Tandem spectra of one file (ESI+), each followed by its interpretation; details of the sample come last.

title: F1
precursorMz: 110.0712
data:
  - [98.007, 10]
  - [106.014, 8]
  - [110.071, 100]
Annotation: Ion formula probably C5H8N3+. This scan alone may not settle the call. Observed at 856 s.

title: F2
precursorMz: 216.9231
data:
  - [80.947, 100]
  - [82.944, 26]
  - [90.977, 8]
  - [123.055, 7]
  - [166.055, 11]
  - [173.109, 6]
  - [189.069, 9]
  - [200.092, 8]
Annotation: Reads as salt cluster ion (C2O2ClF3Na3+). Observed at 855 s.

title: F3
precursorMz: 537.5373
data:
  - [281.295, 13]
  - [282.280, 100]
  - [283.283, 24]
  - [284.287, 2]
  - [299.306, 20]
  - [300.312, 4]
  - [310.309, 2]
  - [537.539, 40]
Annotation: [M+H]+ of C34H68N2O2; a weak lead is N-[2-(hexadecanoylamino)ethyl]hexadecanamide, CCCCCCCCCCCCCCCC(=O)NCCNC(=O)CCCCCCCCCCCCCCC or something close to it. Class: Fatty Acyls. Observed at 856 s.
Annotated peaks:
  281.295: C18H37N2+
  282.280: C18H36NO+
  299.306: C18H39N2O+
  537.539: C34H69N2O2+ precursor
Chance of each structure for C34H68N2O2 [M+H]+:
  N-[2-(hexadecanoylamino)ethyl]hexadecanamide, CCCCCCCCCCCCCCCC(=O)NCCNC(=O)CCCCCCCCCCCCCCC, p=68%
  something else, p=32%

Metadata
Sample origin: Citrus sinensis
MS platform: maXis 4G
Study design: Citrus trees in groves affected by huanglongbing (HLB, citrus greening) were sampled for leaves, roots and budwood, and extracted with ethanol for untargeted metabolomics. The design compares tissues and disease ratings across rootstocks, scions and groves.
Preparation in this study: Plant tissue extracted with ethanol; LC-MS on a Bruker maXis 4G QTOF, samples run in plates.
Run details: material: Budwood; genotype: rootstock: 897 (Cleo x Flying Dragon Trifoliate); strain: Ruby Red; health: Sick; hlb disease rating: 4
Study: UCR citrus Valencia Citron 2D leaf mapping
